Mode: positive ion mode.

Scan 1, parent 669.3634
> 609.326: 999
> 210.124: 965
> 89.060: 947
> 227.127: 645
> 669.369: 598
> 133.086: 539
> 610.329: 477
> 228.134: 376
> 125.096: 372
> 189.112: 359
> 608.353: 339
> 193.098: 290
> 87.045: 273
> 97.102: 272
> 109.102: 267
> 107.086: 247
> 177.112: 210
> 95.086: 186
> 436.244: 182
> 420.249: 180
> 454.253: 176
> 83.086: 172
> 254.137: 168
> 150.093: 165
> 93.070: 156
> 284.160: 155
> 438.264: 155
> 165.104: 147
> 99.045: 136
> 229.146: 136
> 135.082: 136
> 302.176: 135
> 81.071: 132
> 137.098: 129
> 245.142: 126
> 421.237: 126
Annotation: Low-mass fragments fit 125.096 C8H13O+, 109.102 C8H13+, 107.086 C8H11+, 97.102 C7H13+, 95.086 C7H11+, 93.070 C7H9+, 89.060 C4H9O2+, 87.045 C4H7O2+, 83.086 C6H11+. tR 4.5 min.

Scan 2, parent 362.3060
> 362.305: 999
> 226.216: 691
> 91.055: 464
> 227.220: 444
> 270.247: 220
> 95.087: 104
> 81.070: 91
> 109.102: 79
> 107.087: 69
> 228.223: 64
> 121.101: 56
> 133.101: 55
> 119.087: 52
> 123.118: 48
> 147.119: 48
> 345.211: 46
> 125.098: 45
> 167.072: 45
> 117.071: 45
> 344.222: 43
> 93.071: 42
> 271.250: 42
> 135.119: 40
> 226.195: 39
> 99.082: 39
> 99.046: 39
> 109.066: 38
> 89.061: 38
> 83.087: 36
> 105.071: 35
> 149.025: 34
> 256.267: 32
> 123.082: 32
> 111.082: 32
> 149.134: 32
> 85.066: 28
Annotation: Ion formula probably C23H40NO2+. Estimated probability 0.88. tR 4.5 min.
Fragment ions: m/z 362.305 C23H40NO2+ (precursor) | m/z 226.216 C14H28NO+ | m/z 121.101 C9H13+ | m/z 111.082 C7H11O+ | m/z 109.102 C8H13+ | m/z 91.055 C7H7+ | m/z 85.066 C5H9O+ | m/z 81.070 C6H9+

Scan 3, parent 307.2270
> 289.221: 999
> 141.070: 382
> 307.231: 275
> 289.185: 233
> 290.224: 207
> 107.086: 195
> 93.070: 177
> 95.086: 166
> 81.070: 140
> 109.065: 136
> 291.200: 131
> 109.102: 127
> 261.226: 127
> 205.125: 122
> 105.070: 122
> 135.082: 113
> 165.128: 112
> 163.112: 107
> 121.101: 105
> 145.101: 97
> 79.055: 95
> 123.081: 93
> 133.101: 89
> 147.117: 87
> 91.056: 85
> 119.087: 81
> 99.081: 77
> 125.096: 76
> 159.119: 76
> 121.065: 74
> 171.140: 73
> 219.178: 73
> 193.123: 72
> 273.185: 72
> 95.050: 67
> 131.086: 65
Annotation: Composition C19H31O3+; not identified further. tR 4.4 min.

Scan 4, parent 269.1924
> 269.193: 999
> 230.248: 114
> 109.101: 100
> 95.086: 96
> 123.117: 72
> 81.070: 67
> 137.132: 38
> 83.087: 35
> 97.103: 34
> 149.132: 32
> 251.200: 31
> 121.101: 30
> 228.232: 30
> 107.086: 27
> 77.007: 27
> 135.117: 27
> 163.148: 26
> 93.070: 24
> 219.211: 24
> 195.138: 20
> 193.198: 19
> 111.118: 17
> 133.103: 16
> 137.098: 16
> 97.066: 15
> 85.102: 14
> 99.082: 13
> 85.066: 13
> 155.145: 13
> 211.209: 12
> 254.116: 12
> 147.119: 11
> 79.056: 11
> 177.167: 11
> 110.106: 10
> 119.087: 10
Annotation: Low-mass fragments fit 163.148 C12H19+, 149.132 C11H17+, 137.132 C10H17+, 135.117 C10H15+, 123.117 C9H15+, 121.101 C9H13+, 109.101 C8H13+, 107.086 C8H11+, 95.086 C7H11+, 93.070 C7H9+, 85.102 C6H13+, 81.070 C6H9+. tR 5.0 min.

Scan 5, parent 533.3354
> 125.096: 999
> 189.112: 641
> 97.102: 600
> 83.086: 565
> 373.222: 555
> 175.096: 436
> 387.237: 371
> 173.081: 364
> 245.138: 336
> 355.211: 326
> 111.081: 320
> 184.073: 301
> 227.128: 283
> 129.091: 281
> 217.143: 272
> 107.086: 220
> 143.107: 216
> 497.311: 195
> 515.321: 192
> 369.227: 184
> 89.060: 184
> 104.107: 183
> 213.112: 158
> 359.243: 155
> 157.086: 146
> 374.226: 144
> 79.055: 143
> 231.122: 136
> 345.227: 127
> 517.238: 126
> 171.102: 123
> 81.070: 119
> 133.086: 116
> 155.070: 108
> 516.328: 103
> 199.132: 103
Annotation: Low-mass fragments fit 125.096 C8H13O+, 111.081 C7H11O+, 107.086 C8H11+, 104.107 C5H14NO+, 97.102 C7H13+, 89.060 C4H9O2+, 83.086 C6H11+, 81.070 C6H9+, 79.055 C6H7+. Tentative formulas, best first: C26H50N2O7P+ 0.12. tR 4.5 min.

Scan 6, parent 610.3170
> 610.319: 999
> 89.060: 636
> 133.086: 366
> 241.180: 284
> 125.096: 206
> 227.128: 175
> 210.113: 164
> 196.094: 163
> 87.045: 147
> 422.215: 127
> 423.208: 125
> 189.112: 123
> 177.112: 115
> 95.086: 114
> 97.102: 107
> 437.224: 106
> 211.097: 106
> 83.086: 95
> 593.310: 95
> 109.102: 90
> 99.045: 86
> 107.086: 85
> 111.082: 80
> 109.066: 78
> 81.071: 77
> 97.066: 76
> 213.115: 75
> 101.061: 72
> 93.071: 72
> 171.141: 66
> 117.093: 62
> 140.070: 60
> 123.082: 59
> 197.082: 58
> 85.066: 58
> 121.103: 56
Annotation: Low-mass fragments fit 125.096 C8H13O+, 109.102 C8H13+, 107.086 C8H11+, 99.045 C5H7O2+, 97.102 C7H13+, 95.086 C7H11+, 89.060 C4H9O2+, 83.086 C6H11+. tR 4.4 min.

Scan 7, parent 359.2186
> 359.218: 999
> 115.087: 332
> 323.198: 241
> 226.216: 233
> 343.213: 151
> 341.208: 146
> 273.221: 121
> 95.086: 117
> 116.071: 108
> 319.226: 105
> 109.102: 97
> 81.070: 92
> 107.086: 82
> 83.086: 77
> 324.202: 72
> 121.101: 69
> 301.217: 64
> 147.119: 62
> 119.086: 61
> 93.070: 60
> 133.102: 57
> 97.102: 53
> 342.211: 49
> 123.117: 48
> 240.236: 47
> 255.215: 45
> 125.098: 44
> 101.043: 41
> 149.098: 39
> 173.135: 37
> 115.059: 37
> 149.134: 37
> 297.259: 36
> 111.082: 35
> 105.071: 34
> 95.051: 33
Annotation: C20H32NaO4+; most likely C20H32O4 as [M+Na]+. No structure assigned. Estimated probability 0.93. tR 4.5 min.
Chance of each structure for C20H32O4 [M+Na]+: Prostaglandin A1, CCCCCC(O)C=CC1C=CC(=O)C1CCCCCCC(=O)O: 0.25 | none of these: 0.75
Fragment ions: m/z 359.218 C20H32NaO4+ (precursor) | m/z 341.208 C20H30NaO3+ (H2O lost) | m/z 301.217 C20H29O2+ (H3NaO2 lost) | m/z 273.221 C19H29O+ (CH3NaO3 lost) | m/z 123.117 C9H15+ | m/z 121.101 C9H13+ | m/z 119.086 C9H11+ | m/z 109.102 C8H13+ | m/z 107.086 C8H11+ | m/z 97.102 C7H13+ | m/z 95.086 C7H11+ | m/z 93.070 C7H9+ | m/z 83.086 C6H11+ | m/z 81.070 C6H9+

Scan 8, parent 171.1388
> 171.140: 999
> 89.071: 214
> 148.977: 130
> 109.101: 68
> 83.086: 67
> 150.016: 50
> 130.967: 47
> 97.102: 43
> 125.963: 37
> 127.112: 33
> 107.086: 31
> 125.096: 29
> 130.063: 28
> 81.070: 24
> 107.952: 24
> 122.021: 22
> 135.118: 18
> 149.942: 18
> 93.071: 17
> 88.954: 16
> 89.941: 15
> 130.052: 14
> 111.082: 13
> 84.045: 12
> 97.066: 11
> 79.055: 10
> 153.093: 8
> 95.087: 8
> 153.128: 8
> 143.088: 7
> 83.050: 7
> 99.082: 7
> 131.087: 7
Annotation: Low-mass fragments fit 109.101 C8H13+, 97.102 C7H13+, 83.086 C6H11+, 81.070 C6H9+. tR 4.6 min.

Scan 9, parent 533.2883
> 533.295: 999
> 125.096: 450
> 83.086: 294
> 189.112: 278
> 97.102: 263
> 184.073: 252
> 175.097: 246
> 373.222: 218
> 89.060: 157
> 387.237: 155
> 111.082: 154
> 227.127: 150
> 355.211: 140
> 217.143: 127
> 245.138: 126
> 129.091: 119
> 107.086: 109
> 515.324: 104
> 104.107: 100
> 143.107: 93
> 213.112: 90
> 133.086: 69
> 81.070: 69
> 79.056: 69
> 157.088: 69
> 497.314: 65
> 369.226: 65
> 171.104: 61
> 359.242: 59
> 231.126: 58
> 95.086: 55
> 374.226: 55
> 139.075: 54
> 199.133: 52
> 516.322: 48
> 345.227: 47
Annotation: Losses from the precursor: HCl to 497.314. Low-mass fragments fit 125.096 C8H13O+, 107.086 C8H11+, 104.107 C5H14NO+, 97.102 C7H13+, 95.086 C7H11+, 89.060 C4H9O2+, 83.086 C6H11+, 81.070 C6H9+. Tentative formulas, best first: C25H45N2O8S+ 0.08. tR 4.5 min.

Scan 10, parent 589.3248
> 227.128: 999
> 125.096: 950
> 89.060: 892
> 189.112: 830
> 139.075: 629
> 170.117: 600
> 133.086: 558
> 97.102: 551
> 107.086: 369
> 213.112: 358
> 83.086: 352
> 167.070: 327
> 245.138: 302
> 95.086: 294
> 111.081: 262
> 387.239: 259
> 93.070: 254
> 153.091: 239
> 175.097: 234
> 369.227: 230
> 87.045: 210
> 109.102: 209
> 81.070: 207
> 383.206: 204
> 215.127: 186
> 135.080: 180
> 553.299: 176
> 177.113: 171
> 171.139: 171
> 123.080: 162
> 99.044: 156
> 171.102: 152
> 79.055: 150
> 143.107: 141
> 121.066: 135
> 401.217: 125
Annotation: Ion formula probably C29H49O12+. Another ion of the same compound would help confirm this. Estimated probability 0.63. tR 4.4 min.
Fragment ions: m/z 553.299 C29H45O10+ (2 H2O lost) | m/z 401.217 C20H33O8+ | m/z 387.239 C20H35O7+ | m/z 383.206 C20H31O7+ | m/z 369.227 C20H33O6+ | m/z 245.138 C12H21O5+ | m/z 227.128 C12H19O4+ | m/z 215.127 C11H19O4+ | m/z 213.112 C11H17O4+ | m/z 189.112 C9H17O4+ | m/z 175.097 C8H15O4+ | m/z 171.102 C9H15O3+ | m/z 167.070 C9H11O3+ | m/z 153.091 C9H13O2+ | m/z 143.107 C8H15O2+ | m/z 139.075 C8H11O2+ | m/z 135.080 C9H11O+ | m/z 125.096 C8H13O+ | m/z 123.080 C8H11O+ | m/z 121.066 C8H9O+ | m/z 111.081 C7H11O+ | m/z 109.102 C8H13+ | m/z 107.086 C8H11+ | m/z 99.044 C5H7O2+ | m/z 97.102 C7H13+ | m/z 95.086 C7H11+ | m/z 93.070 C7H9+ | m/z 89.060 C4H9O2+ | m/z 87.045 C4H7O2+ | m/z 83.086 C6H11+ | m/z 81.070 C6H9+ | m/z 79.055 C6H7+

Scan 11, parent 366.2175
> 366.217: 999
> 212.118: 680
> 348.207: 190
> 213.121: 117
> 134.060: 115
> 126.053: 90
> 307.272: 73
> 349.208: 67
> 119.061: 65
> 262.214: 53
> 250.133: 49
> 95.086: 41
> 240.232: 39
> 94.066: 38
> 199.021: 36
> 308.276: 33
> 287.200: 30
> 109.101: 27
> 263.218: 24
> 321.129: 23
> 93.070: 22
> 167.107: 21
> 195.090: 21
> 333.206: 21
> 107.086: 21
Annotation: C22H28N3O2+; most likely C22H27N3O2 as [M+H]+. No structure assigned. Likely class: Benzene and substituted derivatives. Estimated probability 0.85. tR 4.4 min.
Fragment ions: m/z 366.217 C22H28N3O2+ (precursor) | m/z 348.207 C22H26N3O+ (H2O lost) | m/z 250.133 C16H16N3+ | m/z 212.118 C13H14N3+ | m/z 134.060 C8H8NO+ | m/z 119.061 C7H7N2+ | m/z 109.101 C8H13+ | m/z 95.086 C7H11+ | m/z 94.066 C6H8N+

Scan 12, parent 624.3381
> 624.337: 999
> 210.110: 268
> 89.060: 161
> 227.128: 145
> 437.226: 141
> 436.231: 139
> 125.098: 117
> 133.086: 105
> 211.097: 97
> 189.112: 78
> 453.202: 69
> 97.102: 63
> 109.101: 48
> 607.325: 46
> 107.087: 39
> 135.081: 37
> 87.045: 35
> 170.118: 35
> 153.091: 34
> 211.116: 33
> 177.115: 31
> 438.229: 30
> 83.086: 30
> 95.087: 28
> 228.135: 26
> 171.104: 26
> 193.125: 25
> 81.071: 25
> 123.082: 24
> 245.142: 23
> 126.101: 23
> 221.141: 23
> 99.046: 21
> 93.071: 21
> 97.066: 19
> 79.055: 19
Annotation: C30H51NNaO11+; most likely C30H51NO11 as [M+Na]+. No structure assigned. Estimated probability 0.77. tR 4.6 min.
Fragment ions: m/z 624.337 C30H51NNaO11+ (precursor) | m/z 436.231 C21H35NNaO7+ | m/z 227.128 C12H19O4+ | m/z 211.097 C11H15O4+ | m/z 210.110 C9H17NNaO3+ | m/z 189.112 C9H17O4+ | m/z 170.118 C9H16NO2+ | m/z 153.091 C9H13O2+ | m/z 135.081 C9H11O+ | m/z 109.101 C8H13+ | m/z 97.102 C7H13+ | m/z 89.060 C4H9O2+ | m/z 87.045 C4H7O2+ | m/z 83.086 C6H11+

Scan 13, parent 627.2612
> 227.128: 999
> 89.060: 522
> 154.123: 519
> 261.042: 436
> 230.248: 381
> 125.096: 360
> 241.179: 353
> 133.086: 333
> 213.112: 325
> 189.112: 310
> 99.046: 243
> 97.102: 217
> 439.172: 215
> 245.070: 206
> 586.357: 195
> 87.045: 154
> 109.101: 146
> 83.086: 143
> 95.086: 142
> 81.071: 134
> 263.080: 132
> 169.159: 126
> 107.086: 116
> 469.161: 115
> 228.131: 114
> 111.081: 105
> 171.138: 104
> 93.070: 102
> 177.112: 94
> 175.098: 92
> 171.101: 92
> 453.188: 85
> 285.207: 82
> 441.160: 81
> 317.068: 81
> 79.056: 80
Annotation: Low-mass fragments fit 111.081 C7H11O+, 109.101 C8H13+, 107.086 C8H11+, 97.102 C7H13+, 95.086 C7H11+, 93.070 C7H9+, 89.060 C4H9O2+, 87.045 C4H7O2+, 83.086 C6H11+, 81.071 C6H9+. tR 4.8 min.

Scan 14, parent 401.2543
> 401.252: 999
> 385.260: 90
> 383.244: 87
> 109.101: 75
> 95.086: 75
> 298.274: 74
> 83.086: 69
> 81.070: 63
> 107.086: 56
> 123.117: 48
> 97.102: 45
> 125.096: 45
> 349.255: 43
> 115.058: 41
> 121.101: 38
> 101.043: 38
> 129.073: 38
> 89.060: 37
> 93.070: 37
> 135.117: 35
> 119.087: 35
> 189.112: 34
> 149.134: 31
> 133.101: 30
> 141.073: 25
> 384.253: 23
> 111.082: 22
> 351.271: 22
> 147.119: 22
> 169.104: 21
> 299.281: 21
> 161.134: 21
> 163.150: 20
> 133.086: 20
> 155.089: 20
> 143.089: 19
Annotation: Losses from the precursor: H2O to 383.244. Tentative formulas, best first: C21H37O7+ 0.70. If right, neutral C21H36O7, [M+H]+. Under C21H37O7+: peaks explained: 383.244 C21H35O6+, 189.112 C9H17O4+, 135.117 C10H15+, 125.096 C8H13O+, 123.117 C9H15+, 121.101 C9H13+, 109.101 C8H13+, 107.086 C8H11+, 97.102 C7H13+, 95.086 C7H11+, 93.070 C7H9+, 89.060 C4H9O2+, 83.086 C6H11+, 81.070 C6H9+. tR 4.9 min.

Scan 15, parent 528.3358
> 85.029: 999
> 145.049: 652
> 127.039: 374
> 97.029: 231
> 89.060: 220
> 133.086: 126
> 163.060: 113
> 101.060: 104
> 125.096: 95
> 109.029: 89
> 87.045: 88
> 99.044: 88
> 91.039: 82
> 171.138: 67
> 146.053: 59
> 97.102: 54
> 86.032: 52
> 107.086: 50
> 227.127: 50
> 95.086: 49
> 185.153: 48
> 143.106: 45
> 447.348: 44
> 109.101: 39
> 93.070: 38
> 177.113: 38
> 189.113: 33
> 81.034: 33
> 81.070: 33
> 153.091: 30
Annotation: [M+NH4]+ of C24H46O11; a weak lead is CCCCCCCCCCCCOC1OC(CO)C(OC2OC(CO)C(O)C(O)C2O)C(O)C1O or something close to it. Estimated probability 0.58. tR 4.4 min.
Chance of each structure for C24H46O11 [M+NH4]+: CCCCCCCCCCCCOC1OC(COC2OC(CO)C(O)C(O)C2O)C(O)C(O)C1O: 0.06 | CCCCCCCCCCCCOC1OC(CO)C(OC2OC(CO)C(O)C(O)C2O)C(O)C1O: 0.04 | none of these: 0.90
Fragment ions: m/z 227.127 C12H19O4+ | m/z 185.153 C11H21O2+ | m/z 171.138 C10H19O2+ | m/z 163.060 C6H11O5+ | m/z 145.049 C6H9O4+ | m/z 143.106 C8H15O2+ | m/z 127.039 C6H7O3+ | m/z 125.096 C8H13O+ | m/z 109.029 C6H5O2+ | m/z 107.086 C8H11+ | m/z 101.060 C5H9O2+ | m/z 99.044 C5H7O2+ | m/z 97.102 C7H13+ | m/z 97.029 C5H5O2+ | m/z 95.086 C7H11+ | m/z 91.039 C3H7O3+ | m/z 89.060 C4H9O2+ | m/z 87.045 C4H7O2+ | m/z 85.029 C4H5O2+

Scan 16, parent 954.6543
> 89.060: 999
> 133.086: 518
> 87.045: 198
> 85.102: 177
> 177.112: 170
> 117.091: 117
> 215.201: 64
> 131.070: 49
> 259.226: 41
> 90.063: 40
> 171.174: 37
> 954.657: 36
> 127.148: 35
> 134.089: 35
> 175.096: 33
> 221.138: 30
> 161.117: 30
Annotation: Low-mass fragments fit 117.091 C6H13O2+, 89.060 C4H9O2+, 87.045 C4H7O2+, 85.102 C6H13+. tR 5.0 min.

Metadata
Organism: Homo sapiens
Instrument: Q Exactive
Preparation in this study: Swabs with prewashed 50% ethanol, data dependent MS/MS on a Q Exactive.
Extract: 50% ethanol swab
Material: skin or object surface swab
Dataset: MS Group 4 Person 4.1 through 4.4
MassIVE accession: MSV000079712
